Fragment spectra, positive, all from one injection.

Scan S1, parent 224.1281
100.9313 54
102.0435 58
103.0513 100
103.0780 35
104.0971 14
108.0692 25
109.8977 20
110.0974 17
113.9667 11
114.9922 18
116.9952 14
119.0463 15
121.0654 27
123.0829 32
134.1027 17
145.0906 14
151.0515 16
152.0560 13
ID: Best ion formula, uncertain: C12H18NO3+. Some main peaks are unassigned, so the spectrum may be mixed. Retention time: 4 s.

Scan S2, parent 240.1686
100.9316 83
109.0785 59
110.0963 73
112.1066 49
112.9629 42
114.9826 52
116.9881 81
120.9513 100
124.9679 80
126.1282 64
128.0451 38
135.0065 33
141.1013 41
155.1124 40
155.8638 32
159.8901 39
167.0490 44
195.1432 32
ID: By mass alone: 126.1282 C8H16N+, 110.0963 C7H12N+. Retention time: 6 s.

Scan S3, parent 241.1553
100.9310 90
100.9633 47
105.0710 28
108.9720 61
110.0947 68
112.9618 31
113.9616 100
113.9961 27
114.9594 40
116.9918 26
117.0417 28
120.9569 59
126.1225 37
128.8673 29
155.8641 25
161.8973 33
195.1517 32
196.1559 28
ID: Best ion formula, uncertain: C12H21N2O3+. This scan alone may not settle the call. Some main peaks are unassigned, so the spectrum may be mixed. Retention time: 9 s.

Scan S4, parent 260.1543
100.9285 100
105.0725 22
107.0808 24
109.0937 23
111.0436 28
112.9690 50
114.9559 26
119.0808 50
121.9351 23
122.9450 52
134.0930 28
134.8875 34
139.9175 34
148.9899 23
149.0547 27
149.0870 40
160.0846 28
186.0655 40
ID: Unknown. Retention time: 16 s.

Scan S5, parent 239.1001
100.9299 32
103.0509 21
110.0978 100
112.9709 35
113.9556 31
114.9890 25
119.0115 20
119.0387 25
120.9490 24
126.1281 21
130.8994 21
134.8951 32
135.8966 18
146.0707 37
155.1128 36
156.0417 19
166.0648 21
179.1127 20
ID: By mass alone: 146.0707 C8H8N3+. Retention time: 22 s.

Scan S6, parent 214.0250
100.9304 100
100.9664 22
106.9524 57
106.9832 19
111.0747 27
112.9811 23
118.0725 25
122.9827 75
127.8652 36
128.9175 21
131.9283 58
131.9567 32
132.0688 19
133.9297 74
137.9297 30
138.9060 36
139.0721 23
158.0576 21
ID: Reads as inorganic or metal-containing ion. Retention time: 29 s.

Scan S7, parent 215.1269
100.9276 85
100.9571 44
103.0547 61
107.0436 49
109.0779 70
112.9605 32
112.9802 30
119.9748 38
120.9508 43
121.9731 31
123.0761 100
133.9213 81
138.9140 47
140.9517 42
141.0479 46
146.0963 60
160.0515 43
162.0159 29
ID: By mass alone: 146.0963 C10H12N+. Retention time: 34 s.

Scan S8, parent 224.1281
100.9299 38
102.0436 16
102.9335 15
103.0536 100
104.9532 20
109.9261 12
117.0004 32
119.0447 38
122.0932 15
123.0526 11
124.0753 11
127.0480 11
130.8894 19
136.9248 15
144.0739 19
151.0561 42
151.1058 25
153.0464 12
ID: Best ion formula, uncertain: C12H18NO3+. Some main peaks are unassigned, so the spectrum may be mixed. Retention time: 36 s.

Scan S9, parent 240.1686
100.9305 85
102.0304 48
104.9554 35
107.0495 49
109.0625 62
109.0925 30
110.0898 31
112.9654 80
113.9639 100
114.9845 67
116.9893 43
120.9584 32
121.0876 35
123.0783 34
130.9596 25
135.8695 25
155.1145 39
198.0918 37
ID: Unknown. Retention time: 41 s.

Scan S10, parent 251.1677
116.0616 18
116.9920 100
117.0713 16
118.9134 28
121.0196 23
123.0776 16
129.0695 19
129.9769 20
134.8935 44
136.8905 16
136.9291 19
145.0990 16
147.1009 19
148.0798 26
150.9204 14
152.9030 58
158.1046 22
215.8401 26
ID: No annotation. Retention time: 42 s.

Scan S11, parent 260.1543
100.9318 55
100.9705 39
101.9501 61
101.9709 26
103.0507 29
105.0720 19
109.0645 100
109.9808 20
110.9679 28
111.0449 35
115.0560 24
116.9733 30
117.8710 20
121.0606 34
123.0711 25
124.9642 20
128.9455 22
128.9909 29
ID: Not annotated. Retention time: 43 s.

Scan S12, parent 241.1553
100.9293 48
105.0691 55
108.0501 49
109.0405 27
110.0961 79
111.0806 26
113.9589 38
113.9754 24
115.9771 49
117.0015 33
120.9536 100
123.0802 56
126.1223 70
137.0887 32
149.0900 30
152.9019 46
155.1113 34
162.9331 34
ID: Best ion formula, uncertain: C12H21N2O3+. This scan alone may not settle the call. Some main peaks are unassigned, so the spectrum may be mixed. Retention time: 44 s.

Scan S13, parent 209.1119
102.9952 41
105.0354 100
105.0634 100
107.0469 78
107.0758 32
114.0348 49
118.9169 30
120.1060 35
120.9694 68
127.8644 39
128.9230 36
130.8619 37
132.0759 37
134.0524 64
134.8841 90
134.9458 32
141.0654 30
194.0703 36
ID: No confident match or formula. Retention time: 45 s.

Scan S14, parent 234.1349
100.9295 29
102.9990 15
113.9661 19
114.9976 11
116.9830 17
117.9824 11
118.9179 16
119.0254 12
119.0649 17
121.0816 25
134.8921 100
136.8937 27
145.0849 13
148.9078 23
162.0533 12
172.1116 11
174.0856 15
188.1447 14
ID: By mass alone: 172.1116 C12H14N+. Retention time: 46 s.

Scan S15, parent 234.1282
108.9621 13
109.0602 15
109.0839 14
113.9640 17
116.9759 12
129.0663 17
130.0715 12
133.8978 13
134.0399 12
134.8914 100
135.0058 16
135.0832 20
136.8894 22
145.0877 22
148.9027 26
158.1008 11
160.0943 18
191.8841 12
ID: Unassigned. Retention time: 53 s.

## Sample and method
Listed for the study as a whole: rat, mouse
Instrument: 6530 QTOF/MS
Preparation in this study: Plasma samples from orally dosed animals analysed by LC-MS/MS on an Agilent 6530 QTOF.
Run details: material: plasma
Title: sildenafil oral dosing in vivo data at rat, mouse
